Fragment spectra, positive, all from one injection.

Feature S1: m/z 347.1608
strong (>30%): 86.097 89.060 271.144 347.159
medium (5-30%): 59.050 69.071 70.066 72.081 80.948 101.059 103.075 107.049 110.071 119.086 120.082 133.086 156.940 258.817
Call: By mass alone: 120.082 C8H10N+, 119.086 C9H11+, 110.071 C5H8N3+, 89.060 C4H9O2+, 86.097 C5H12N+, 72.081 C4H10N+, 70.066 C4H8N+, 69.071 C5H9+, 59.050 C3H7O+. Commonly read as 89.060 (polyethylene glycol unit), 86.097 (leucine or isoleucine immonium), though other structures fit. Tentative formulas, best first: C18H23N2O5+ (score 0.21, explains 78%). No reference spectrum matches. tR 145 s.

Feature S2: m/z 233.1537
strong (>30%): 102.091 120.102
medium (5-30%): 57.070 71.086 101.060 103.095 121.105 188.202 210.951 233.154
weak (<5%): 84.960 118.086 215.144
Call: Composition C15H21O2+; not identified further. A better scan would help confirm this. tR 145 s.

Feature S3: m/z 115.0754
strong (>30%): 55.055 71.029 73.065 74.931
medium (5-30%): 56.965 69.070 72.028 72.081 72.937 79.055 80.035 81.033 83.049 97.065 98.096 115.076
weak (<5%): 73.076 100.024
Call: Likely formula C6H10O2 ([M+H]+, ion C6H11O2+). tR 147 s.

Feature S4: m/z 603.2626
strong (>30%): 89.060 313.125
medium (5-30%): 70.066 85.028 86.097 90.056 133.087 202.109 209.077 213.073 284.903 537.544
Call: By mass alone: 133.087 C6H13O3+, 90.056 C3H8NO2+, 89.060 C4H9O2+, 86.097 C5H12N+, 85.028 C4H5O2+, 70.066 C4H8N+. Commonly read as 89.060 (polyethylene glycol unit), though other structures fit. No confident formula. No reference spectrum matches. tR 161 s.

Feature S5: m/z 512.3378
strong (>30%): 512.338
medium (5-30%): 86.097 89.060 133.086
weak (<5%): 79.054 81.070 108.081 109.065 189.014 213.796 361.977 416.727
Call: By mass alone: 133.086 C6H13O3+, 108.081 C7H10N+, 89.060 C4H9O2+, 86.097 C5H12N+, 81.070 C6H9+, 79.054 C6H7+. Commonly read as 133.086 (polyethylene glycol unit), 89.060 (polyethylene glycol unit), 86.097 (leucine or isoleucine immonium), though other structures fit. No confident formula. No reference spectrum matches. tR 170 s.

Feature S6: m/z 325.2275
strong (>30%): 86.097 [C5H12N+] 91.054 [C7H7+ benzyl/tropylium] 233.165 [C14H21N2O+ loss of C7H8] 325.228 [precursor]
medium (5-30%): 84.081 [C5H10N+] 109.102 [C8H13+]
Call: Likely Denatonium, CC[N+](CC)(CC(=O)Nc1c(C)cccc1C)Cc1ccccc1 (C21H29N2O, [M]+). Likely class: Carboxylic acids and derivatives. (p = 0.89). tR 171 s.
Candidates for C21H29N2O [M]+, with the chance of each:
- Denatonium, CC[N+](CC)(CC(=O)Nc1c(C)cccc1C)Cc1ccccc1, p=0.89
- none of these, p=0.11

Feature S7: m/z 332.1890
strong (>30%): 169.105 [C10H17S+] 184.116 [C10H18NS+] 202.126 [C10H20NOS+] 248.132 [C11H22NO3S+ loss of C5H8O]
medium (5-30%): 57.070 [C4H9+] 71.050 [C4H7O+] 79.055 [C6H7+] 81.070 [C6H9+] 86.097 [C5H12N+] 93.070 [C7H9+] 102.092 [C5H12NO+] 107.086 [C8H11+] 167.089 [C10H15S+] 186.131 [C10H20NS+] 198.150 [C11H20NO2+] 270.189 [C15H28NOS+ loss of CH2O3] 296.168 [C16H26NO2S+ loss of 2 H2O] 315.197
Call: Likely formula C16H29NO4S ([M+H]+, ion C16H30NO4S+). Likely class: Carboxylic acids and derivatives. (p = 0.84). tR 173 s.

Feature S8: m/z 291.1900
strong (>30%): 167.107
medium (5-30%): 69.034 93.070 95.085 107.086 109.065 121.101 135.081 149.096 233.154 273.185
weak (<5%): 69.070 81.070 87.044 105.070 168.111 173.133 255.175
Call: By mass alone: 121.101 C9H13+, 107.086 C8H11+, 95.085 C7H11+, 93.070 C7H9+, 69.034 C4H5O+. Tentative formulas, best first: C13H27N2O5+ (score 0.10, explains 80%). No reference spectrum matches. tR 174 s.

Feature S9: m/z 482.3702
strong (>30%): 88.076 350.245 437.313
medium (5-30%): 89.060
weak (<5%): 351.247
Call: Neutral losses: C2H7N to 437.313. By mass alone: 89.060 C4H9O2+, 88.076 C4H10NO+. Tentative formulas, best first: C24H52NO8+ (score 0.26, explains 72%). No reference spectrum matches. tR 180 s.

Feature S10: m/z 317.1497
strong (>30%): 74.097 [C4H12N+]
medium (5-30%): 91.054 [C7H7+] 93.070 [C7H9+] 95.050 [C6H7O+] 107.086 [C8H11+] 121.064 [C8H9O+] 121.102 [C9H13+] 123.117 [C9H15+] 139.076 [C8H11O2+] 151.112 [C10H15O+] 163.112 [C11H15O+] 197.133 [C15H17+] 229.134 [C14H17N2O+ loss of C3H4O3] 230.882 235.862 271.144 [C16H19N2O2+ loss of CH2O2] 281.191 289.156 [C16H21N2O3+ loss of CO]
Call: Ion formula probably C17H21N2O4+. (p = 0.51). tR 181 s.
Candidates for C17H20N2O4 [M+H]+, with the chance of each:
- CC12COC3(C(=O)Nc4ccc([N+](=O)[O-])cc4)CC1CCC32C, p=0.16
- CC12CCC(C(=O)Nc3ccc([N+](=O)[O-])cc3)(CC1=O)C2(C)C, p=0.04
- none of these, p=0.80

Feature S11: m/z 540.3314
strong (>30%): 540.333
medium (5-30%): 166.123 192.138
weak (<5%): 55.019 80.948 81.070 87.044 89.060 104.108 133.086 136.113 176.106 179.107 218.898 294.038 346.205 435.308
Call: By mass alone: 136.113 C9H14N+, 104.108 C5H14NO+, 89.060 C4H9O2+, 87.044 C4H7O2+, 81.070 C6H9+, 55.019 C3H3O+. No confident formula. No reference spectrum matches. tR 182 s.

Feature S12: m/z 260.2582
strong (>30%): 260.258 [precursor]
medium (5-30%): 102.091 [C5H12NO+] 120.102 [C5H14NO2+]
weak (<5%): 57.070 [C4H9+] 58.066 [C3H8N+] 71.086 [C5H11+] 81.070 [C6H9+] 85.101 [C6H13+] 95.086 [C7H11+] 161.133 179.144 197.153 214.181 215.165 215.184 216.233 [C13H30NO+ loss of C2H4O]
Call: Likely formula C15H33NO2 ([M+H]+, ion C15H34NO2+). A better scan would help confirm this. (p = 0.77). tR 183 s.

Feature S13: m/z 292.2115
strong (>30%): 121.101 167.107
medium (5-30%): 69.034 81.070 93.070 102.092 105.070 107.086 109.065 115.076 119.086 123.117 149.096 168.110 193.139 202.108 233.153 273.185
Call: Composition C14H30NO5+; not identified further. A better scan would help confirm this. Much of the strong signal is not assigned to this ion. tR 184 s.

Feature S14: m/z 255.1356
strong (>30%): 98.984 [H4O4P+] 143.011 [C2H8O5P+]
medium (5-30%): 185.058 [C5H14O5P+ loss of C5H10] 197.133
weak (<5%): 84.960 116.995 232.928 250.939 255.137 [precursor]
Call: Ion formula probably C10H24O5P+. Likely class: Organic phosphoric acids and derivatives. (p = 0.68). tR 184 s.

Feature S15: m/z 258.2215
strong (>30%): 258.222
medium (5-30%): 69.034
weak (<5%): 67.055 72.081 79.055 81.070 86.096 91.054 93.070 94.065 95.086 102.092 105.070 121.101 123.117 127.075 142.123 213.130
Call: Composition C18H28N+; not identified further. A better scan would help confirm this. tR 186 s.

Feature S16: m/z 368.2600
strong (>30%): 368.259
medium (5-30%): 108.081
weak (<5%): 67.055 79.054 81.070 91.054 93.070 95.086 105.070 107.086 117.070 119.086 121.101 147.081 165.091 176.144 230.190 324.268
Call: By mass alone: 121.101 C9H13+, 119.086 C9H11+, 108.081 C7H10N+, 107.086 C8H11+, 105.070 C8H9+, 95.086 C7H11+, 93.070 C7H9+, 91.054 C7H7+, 81.070 C6H9+, 79.054 C6H7+, 67.055 C5H7+. Tentative formulas, best first: C24H34NO2+ (score 0.39, explains 100%). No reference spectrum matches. tR 188 s.

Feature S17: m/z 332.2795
strong (>30%): 69.070 [C5H9+] 83.049 [C5H7O+] 101.060 [C5H9O2+] 109.101 [C8H13+] 115.075 [C6H11O2+]
medium (5-30%): 55.055 [C4H7+] 81.070 [C6H9+] 93.070 [C7H9+] 95.049 [C6H7O+] 95.086 [C7H11+] 97.065 [C6H9O+] 99.081 [C6H11O+] 105.070 [C8H9+] 107.086 [C8H11+] 135.081 [C9H11O+] 163.076 297.184 315.197
Call: Likely formula C18H34O4 ([M+NH4]+, ion C18H38NO4+). (p = 0.81). tR 192 s.

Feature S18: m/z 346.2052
strong (>30%): 262.147 [C12H24NO3S+ loss of C5H8O] 296.167 [C16H26NO2S+ loss of CH6O2]
medium (5-30%): 57.070 [C4H9+] 81.070 [C6H9+] 93.070 [C7H9+] 95.086 [C7H11+] 167.089 [C10H15S+] 184.116 [C10H18NS+] 195.084 202.126 [C10H20NOS+] 212.165 [C12H22NO2+] 227.110 [C12H19O2S+]
weak (<5%): 105.070 [C8H9+] 107.086 [C8H11+] 109.065 [C7H9O+] 109.101 [C8H13+] 133.101 [C10H13+] 297.172
Call: Likely formula C17H31NO4S ([M+H]+, ion C17H32NO4S+). (p = 0.83). tR 192 s.

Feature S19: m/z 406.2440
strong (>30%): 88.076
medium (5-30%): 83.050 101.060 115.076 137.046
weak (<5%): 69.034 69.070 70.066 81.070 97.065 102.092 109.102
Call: Tentative formulas, best first: C19H36NO8+ (score 0.64, explains 87%). Under C19H36NO8+: peaks explained: 115.076 C6H11O2+, 101.060 C5H9O2+, 83.050 C5H7O+, 81.070 C6H9+. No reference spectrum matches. tR 192 s.

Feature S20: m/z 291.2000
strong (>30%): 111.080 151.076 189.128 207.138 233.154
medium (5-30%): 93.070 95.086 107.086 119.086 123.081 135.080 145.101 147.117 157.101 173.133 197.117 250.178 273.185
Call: No confident formula. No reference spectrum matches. tR 196 s.

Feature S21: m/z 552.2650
strong (>30%): 69.034 [C4H5O+] 155.070 [C8H11O3+]
medium (5-30%): 87.044 [C4H7O2+] 89.060 [C4H9O2+] 173.081 [C8H13O4+] 259.118 [C12H19O6+]
weak (<5%): 241.107
Call: Likely CC(O)CC(=O)OC(C)CC(=O)OC(C)CC(=O)OC(C)CC(=O)OC(C)CC(=O)OC(C)CC(=O)O (C24H38O13, [M+NH4]+). Likely class: Carboxylic acids and derivatives. (p = 0.79). tR 197 s.
Candidates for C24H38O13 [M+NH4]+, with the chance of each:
- CC(O)CC(=O)OC(C)CC(=O)OC(C)CC(=O)OC(C)CC(=O)OC(C)CC(=O)OC(C)CC(=O)O, p=0.79
- none of these, p=0.21

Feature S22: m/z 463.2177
strong (>30%): 69.034 [C4H5O+] 133.065 [C9H9O+]
medium (5-30%): 59.050 [C3H7O+] 83.049 [C5H7O+] 87.044 [C4H7O2+] 101.060 [C5H9O2+] 119.070 [C5H11O3+] 134.068 147.044 [C9H7O2+] 155.071 [C8H11O3+] 293.102
weak (<5%): 89.060 [C4H9O2+] 97.065 115.075 129.055 147.066 173.081 [C8H13O4+] 297.133
Call: Likely formula C21H34O11 ([M+H]+, ion C21H35O11+). Likely class: Carboxylic acids and derivatives. A better scan would help confirm this. (p = 0.80). tR 206 s.
Candidates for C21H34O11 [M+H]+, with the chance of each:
- COC(=O)CC(C)OC(=O)CC(C)OC(=O)CC(C)OC(=O)CC(C)OC(=O)CC(C)O (in silico), p=0.16
- none of these, p=0.84

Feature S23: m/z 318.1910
strong (>30%): 57.070 [C4H9+] 81.070 [C6H9+] 87.044 [C4H7O2+] 91.055 [C7H7+] 93.070 [C7H9+] 95.086 [C7H11+] 105.070 [C8H9+] 107.086 [C8H11+] 117.070 [C9H9+] 119.086 [C9H11+] 129.070 [C10H9+] 131.085 [C10H11+] 143.086 [C11H11+] 145.101 [C11H13+] 187.148 [C14H19+] 254.212 255.215 299.201
Call: Ion formula probably C15H28NO6+. The call may need more than this one scan. (p = 0.75). tR 208 s.

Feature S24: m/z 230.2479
strong (>30%): 230.248 [precursor]
medium (5-30%): 57.070 [C4H9+] 62.060 [C2H8NO+] 135.117 153.128 212.237 [C14H30N+ loss of H2O]
weak (<5%): 69.070 [C5H9+] 71.086 [C5H11+] 81.070 [C6H9+] 83.086 [C6H11+] 85.102 [C6H13+] 95.086 [C7H11+] 107.086 109.101 [C8H13+] 121.102 123.117 [C9H15+] 148.087 149.071
Call: Ion formula probably C14H32NO+. (p = 0.83). tR 211 s.

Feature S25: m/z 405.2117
strong (>30%): 69.034 [C4H5O+] 83.049 [C5H7O+] 101.060 [C5H9O2+]
medium (5-30%): 55.055 [C4H7+] 59.050 [C3H7O+] 87.044 [C4H7O2+] 115.075 [C6H11O2+] 119.070 [C5H11O3+] 169.086 [C9H13O3+] 187.097 [C9H15O4+] 201.112 [C10H17O4+]
weak (<5%): 97.065 [C6H9O+] 105.055 [C4H9O3+] 133.086 155.071 219.123 [C10H19O5+]
Call: Ion formula probably C19H33O9+. (p = 0.51). tR 214 s.

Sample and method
Source given for the study: environmental samples
Acquired on: Q Exactive
Preparation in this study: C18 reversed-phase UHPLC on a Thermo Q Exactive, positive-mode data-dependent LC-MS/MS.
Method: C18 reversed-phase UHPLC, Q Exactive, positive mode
Project: EMP 500 Metabolomics
MassIVE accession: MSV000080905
